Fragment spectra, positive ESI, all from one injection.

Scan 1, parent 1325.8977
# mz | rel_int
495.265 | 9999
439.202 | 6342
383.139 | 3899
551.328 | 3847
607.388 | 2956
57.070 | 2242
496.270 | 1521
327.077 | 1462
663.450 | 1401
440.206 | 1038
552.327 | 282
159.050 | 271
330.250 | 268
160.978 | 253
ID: [2M+H]+ of C42H63O4P; best candidate, uncertain: Tris(2,4-di-tert-butylphenyl)phosphate, CC(C)(C)c1ccc(OP(=O)(Oc2ccc(C(C)(C)C)cc2C(C)(C)C)Oc2ccc(C(C)(C)C)cc2C(C)(C)C)c(C(C)(C)C)c1. Another ion of the same compound would help confirm this. (p = 0.63). Elutes at 245 s.

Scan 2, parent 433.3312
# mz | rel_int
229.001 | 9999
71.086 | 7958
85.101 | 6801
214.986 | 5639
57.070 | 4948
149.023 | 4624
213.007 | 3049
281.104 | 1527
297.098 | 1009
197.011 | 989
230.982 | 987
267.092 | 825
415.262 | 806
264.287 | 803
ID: Main product ions: 149.023 C8H5O3+, 85.101 C6H13+, 71.086 C5H11+, 57.070 C4H9+. The ion is C27H45O4+. Class: Benzene and substituted derivatives. (p = 0.94). Elutes at 186 s.

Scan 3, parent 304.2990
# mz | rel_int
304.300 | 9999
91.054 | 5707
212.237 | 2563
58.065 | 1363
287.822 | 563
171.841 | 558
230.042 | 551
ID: Fragments: 212.237 C14H30N+, 91.054 C7H7+, 58.065 C3H8N+. Tentatively Benzododecinium, CCCCCCCCCCCC[N+](C)(C)Cc1ccccc1 or a related isomer (C21H38N, [M]+). Class: Benzene and substituted derivatives. (p = 0.59). Elutes at 280 s.
Candidates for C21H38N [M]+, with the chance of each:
- Benzododecinium, CCCCCCCCCCCC[N+](C)(C)Cc1ccccc1: 0.59
- something else: 0.41

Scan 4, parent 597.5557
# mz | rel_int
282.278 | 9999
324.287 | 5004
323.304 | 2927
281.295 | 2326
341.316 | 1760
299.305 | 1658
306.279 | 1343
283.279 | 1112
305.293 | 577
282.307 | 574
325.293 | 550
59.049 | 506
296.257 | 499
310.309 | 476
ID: Fragments: 341.316 C20H41N2O2+, 323.304 C20H39N2O+, 282.278 C18H36NO+, 281.295 C18H37N2+. C36H73N2O4+; most likely C36H72N2O4 as [M+H]+. No structure assigned. (p = 0.71). Elutes at 197 s.

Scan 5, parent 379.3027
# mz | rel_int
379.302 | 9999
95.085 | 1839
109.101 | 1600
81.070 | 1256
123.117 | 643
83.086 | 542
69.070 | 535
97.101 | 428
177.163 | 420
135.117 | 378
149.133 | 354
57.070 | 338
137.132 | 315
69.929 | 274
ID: Fragment formulas: 123.117 C9H15+, 109.101 C8H13+, 95.085 C7H11+, 81.070 C6H9+. Ion formula probably C24H43OS+. (p = 0.67). Elutes at 184 s.

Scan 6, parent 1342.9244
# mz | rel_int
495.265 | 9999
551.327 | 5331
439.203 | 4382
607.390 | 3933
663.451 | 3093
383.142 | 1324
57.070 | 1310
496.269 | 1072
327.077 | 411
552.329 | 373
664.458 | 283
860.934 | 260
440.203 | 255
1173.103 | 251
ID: [2M+NH4]+ of C42H63O4P, probably Tris(2,4-di-tert-butylphenyl)phosphate, CC(C)(C)c1ccc(OP(=O)(Oc2ccc(C(C)(C)C)cc2C(C)(C)C)Oc2ccc(C(C)(C)C)cc2C(C)(C)C)c(C(C)(C)C)c1. Class: Organic phosphoric acids and derivatives. Another ion of the same compound would help confirm this. (p = 0.74). Elutes at 245 s.

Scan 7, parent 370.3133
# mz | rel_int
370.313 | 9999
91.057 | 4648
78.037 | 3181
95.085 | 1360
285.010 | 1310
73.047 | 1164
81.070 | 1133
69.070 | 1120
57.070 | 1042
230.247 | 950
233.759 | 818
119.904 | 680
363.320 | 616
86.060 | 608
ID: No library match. Formula candidates: C22H44NOS+ (61% of fragment height). Top candidate: [M+H]+ of C22H43NOS. Under C22H44NOS+: assigned ions: 95.085 C7H11+, 91.057 C4H11S+, 78.037 C2H8NS+. Elutes at 181 s.

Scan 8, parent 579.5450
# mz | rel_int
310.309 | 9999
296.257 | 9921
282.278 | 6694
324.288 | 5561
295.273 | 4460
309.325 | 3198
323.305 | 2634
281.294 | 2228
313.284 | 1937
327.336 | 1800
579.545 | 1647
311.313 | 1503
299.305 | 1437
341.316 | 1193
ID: Assigned ions: 324.288 C20H38NO2+, 323.305 C20H39N2O+, 310.309 C20H40NO+, 309.325 C20H41N2+, 295.273 C18H35N2O+, 282.278 C18H36NO+. C36H71N2O3+; most likely C36H70N2O3 as [M+H]+. No structure assigned. (p = 0.81). Elutes at 221 s.
Candidates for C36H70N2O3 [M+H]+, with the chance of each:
- CCCCCCCCCCCCCCCC(=O)NCCN(C(C)=O)C(=O)CCCCCCCCCCCCCCC (in silico): 0.13
- CCCCCCCCCCCCCCCC(=O)N(CCNC(C)=O)C(=O)CCCCCCCCCCCCCCC (in silico): 0.03
- something else: 0.84

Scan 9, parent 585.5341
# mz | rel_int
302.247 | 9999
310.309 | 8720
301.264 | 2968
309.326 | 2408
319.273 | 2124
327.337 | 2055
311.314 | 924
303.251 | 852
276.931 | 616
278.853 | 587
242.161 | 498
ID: Peaks explained: 310.309 C20H40NO+, 309.326 C20H41N2+, 302.247 C20H32NO+, 301.264 C20H33N2+. C38H69N2O2+; most likely C38H68N2O2 as [M+H]+. No structure assigned. (p = 0.88). Elutes at 251 s.

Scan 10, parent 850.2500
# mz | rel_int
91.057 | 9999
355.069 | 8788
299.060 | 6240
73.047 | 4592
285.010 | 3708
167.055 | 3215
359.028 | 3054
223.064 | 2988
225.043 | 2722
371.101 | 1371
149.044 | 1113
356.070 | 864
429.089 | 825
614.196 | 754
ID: Reads as siloxane background ion. (p = 0.95). Elutes at 203 s.

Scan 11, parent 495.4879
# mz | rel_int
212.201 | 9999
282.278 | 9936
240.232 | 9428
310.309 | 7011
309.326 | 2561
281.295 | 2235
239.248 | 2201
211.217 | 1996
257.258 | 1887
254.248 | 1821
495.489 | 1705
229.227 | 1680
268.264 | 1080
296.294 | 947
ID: Fragment formulas: 282.278 C18H36NO+, 212.201 C13H26NO+. Ion formula probably C31H63N2O2+. (p = 0.67). Elutes at 239 s.

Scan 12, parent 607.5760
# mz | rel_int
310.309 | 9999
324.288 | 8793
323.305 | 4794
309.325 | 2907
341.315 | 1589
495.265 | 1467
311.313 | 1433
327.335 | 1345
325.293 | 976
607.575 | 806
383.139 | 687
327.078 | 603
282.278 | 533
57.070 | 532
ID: Assigned ions: 324.288 C20H38NO2+, 323.305 C20H39N2O+, 309.325 C20H41N2+. C38H75N2O3+; most likely C38H74N2O3 as [M+H]+. No structure assigned. Class: Fatty Acyls. (p = 0.90). Elutes at 249 s.

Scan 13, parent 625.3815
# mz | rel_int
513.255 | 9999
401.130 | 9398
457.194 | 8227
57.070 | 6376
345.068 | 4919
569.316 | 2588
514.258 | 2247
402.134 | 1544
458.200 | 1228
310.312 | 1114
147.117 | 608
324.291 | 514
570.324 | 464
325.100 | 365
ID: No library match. No formula scored well. Fragments with one fitting formula: 147.117 C11H15+, 57.070 C4H9+. Elutes at 210 s.

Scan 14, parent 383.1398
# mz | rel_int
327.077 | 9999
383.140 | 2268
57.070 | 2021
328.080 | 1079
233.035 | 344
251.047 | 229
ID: Fragment formulas: 327.077 C18H16O4P+, 57.070 C4H9+. Tentatively (2-tert-butylphenyl) diphenyl phosphate, CC(C)(C)c1ccccc1OP(=O)(Oc1ccccc1)Oc1ccccc1 or a related isomer (C22H23O4P, [M+H]+). (p = 0.51). Elutes at 247 s.
Candidates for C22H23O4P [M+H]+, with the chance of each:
- (2-tert-butylphenyl) diphenyl phosphate, CC(C)(C)c1ccccc1OP(=O)(Oc1ccccc1)Oc1ccccc1: 0.31
- (4-tert-butylphenyl) diphenyl phosphate, CC(C)(C)c1ccc(OP(=O)(Oc2ccccc2)Oc2ccccc2)cc1: 0.22
- something else: 0.47

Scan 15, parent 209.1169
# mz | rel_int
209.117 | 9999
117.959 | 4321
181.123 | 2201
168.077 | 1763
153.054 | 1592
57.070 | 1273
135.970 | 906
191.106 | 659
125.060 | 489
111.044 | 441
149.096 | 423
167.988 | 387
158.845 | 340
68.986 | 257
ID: Fragment formulas: 181.123 C11H17O2+, 153.054 C8H9O3+, 57.070 C4H9+. Ion formula probably C12H17O3+. (p = 0.53). Elutes at 234 s.

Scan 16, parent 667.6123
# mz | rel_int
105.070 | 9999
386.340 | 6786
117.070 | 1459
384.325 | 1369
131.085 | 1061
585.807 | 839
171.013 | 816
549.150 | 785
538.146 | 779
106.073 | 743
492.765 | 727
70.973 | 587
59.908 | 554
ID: Ion formula probably C44H79N2O2+. (p = 0.71). Elutes at 237 s.
Candidates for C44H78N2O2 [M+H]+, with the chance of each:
- CCCCCCCCC=CCCCCCCCC(=O)NCc1ccc(CNC(=O)CCCCCCCCCCCCCCCCC)cc1 (in silico): 0.10
- CCCCCCCCC=CCCCCCCCC(=O)NCc1cccc(CNC(=O)CCCCCCCCCCCCCCCCC)c1 (in silico): 0.04
- something else: 0.86

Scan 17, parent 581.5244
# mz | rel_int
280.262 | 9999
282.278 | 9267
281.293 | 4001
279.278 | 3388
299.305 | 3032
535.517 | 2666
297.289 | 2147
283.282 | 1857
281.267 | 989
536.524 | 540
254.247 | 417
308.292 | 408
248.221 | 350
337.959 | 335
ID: Main product ions: 535.517 C34H67N2O2+, 299.305 C18H39N2O+, 297.289 C18H37N2O+, 282.278 C18H36NO+, 280.262 C18H34NO+, 279.278 C18H35N2+. Ion formula probably C35H69N2O4+. (p = 0.72). Elutes at 207 s.

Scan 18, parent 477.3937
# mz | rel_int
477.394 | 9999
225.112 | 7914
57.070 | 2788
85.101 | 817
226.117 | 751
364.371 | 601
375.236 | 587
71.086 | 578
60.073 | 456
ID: Main product ions: 225.112 C12H17O4+, 57.070 C4H9+. Ion formula probably C30H53O4+. (p = 0.68). Elutes at 214 s.

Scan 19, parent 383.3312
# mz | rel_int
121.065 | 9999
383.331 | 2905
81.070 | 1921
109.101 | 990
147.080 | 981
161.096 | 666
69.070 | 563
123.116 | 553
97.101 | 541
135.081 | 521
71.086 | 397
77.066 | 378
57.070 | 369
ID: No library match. Formula candidates: C27H43O+ (95% of fragment height). Under C27H43O+: assigned ions: 147.080 C10H11O+, 121.065 C8H9O+, 109.101 C8H13+, 81.070 C6H9+. Elutes at 206 s.

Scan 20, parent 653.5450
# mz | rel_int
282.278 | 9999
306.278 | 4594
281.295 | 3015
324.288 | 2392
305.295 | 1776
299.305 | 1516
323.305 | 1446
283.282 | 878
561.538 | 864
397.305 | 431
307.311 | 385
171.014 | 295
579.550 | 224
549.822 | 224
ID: Fragment formulas: 323.305 C20H39N2O+, 306.278 C20H36NO+, 305.295 C20H37N2+, 299.305 C18H39N2O+, 282.278 C18H36NO+, 281.295 C18H37N2+. C38H73N2O6+; most likely C38H72N2O6 as [M+H]+. No structure assigned. (p = 0.75). Elutes at 194 s.

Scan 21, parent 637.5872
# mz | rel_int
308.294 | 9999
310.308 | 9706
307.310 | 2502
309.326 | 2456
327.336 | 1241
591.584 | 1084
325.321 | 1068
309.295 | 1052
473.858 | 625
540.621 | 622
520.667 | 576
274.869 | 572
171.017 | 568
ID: Fragment formulas: 591.584 C38H75N2O2+, 327.336 C20H43N2O+, 325.321 C20H41N2O+, 309.326 C20H41N2+, 308.294 C20H38NO+, 307.310 C20H39N2+. Ion formula probably C39H77N2O4+. (p = 0.67). Elutes at 274 s.

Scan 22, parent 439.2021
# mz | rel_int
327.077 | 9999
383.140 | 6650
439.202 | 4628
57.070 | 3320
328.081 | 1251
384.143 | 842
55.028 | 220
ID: Fragment formulas: 383.140 C22H24O4P+, 327.077 C18H16O4P+. C26H32O4P+; most likely C26H31O4P as [M+H]+. No structure assigned. (p = 0.77). Elutes at 246 s.
Candidates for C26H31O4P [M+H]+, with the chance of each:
- bis(4-tert-butylphenyl) phenyl phosphate, CC(C)(C)c1ccc(OP(=O)(Oc2ccccc2)Oc2ccc(C(C)(C)C)cc2)cc1: 0.30
- bis(2-tert-butylphenyl) phenyl phosphate, CC(C)(C)c1ccccc1OP(=O)(Oc1ccccc1)Oc1ccccc1C(C)(C)C: 0.12
- (2,4-ditert-butylphenyl) diphenyl phosphate, CC(C)(C)c1ccc(OP(=O)(Oc2ccccc2)Oc2ccccc2)c(C(C)(C)C)c1: 0.03
- something else: 0.55

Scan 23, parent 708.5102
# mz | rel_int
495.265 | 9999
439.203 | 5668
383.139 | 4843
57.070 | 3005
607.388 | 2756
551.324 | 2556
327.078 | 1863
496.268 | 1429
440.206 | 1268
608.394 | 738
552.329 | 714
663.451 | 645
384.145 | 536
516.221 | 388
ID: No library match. Formula candidates: C44H71NO4P+ (64% of fragment height). Fragments with one fitting formula: 57.070 C4H9+. Elutes at 244 s.

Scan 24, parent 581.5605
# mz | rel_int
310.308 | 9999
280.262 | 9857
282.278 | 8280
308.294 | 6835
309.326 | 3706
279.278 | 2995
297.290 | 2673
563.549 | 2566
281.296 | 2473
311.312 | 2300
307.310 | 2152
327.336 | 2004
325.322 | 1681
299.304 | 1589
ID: Assigned ions: 308.294 C20H38NO+, 282.278 C18H36NO+, 280.262 C18H34NO+. C36H73N2O3+; most likely C36H72N2O3 as [M+H]+. No structure assigned. (p = 0.94). Elutes at 230 s.

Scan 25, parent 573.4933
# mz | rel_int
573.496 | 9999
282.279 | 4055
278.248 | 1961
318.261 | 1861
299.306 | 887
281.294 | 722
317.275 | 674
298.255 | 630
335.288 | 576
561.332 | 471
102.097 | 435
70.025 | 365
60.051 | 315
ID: Ion formula probably C34H66N2NaO3+. Another ion of the same compound would help confirm this. (p = 0.64). Elutes at 200 s.

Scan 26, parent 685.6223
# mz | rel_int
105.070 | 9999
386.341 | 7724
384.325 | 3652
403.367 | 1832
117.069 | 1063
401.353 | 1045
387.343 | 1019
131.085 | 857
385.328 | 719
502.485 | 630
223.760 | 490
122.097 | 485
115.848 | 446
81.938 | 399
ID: Assigned ions: 386.341 C26H44NO+, 384.325 C26H42NO+, 105.070 C8H9+. C44H81N2O3+; most likely C44H80N2O3 as [M+H]+. No structure assigned. Class: Fatty Acyls. (p = 0.83). Elutes at 235 s.
Candidates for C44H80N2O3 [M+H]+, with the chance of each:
- CCCCCCCCCCCCCCCCCC(=O)NCc1cccc(CNC(=O)CCCCCCCCCCC(O)CCCCCC)c1: 0.30
- something else: 0.70

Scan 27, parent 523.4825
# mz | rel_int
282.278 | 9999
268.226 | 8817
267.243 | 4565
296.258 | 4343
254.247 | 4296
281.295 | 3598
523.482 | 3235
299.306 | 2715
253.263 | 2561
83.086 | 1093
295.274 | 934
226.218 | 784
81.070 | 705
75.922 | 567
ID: Peaks explained: 299.306 C18H39N2O+, 296.258 C18H34NO2+, 281.295 C18H37N2+, 268.226 C16H30NO2+, 267.243 C16H31N2O+, 254.247 C16H32NO+. The ion is C32H63N2O3+. (p = 0.93). Elutes at 185 s.

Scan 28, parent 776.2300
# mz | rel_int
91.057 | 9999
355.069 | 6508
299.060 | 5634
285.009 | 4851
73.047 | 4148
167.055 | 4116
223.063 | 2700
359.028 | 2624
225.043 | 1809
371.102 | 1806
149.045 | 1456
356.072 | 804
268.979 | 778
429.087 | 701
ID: Reads as siloxane background ion. (p = 0.95). Elutes at 189 s.

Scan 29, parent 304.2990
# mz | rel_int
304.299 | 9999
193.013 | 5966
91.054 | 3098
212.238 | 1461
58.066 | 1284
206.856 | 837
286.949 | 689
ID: Assigned ions: 91.054 C7H7+, 58.066 C3H8N+. The ion is C21H38N+. Elutes at 229 s.

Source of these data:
Instrument: Q Exactive
Method: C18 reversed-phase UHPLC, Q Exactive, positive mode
Run type: blank
Data set: SEED - Rat Cecum
Accession: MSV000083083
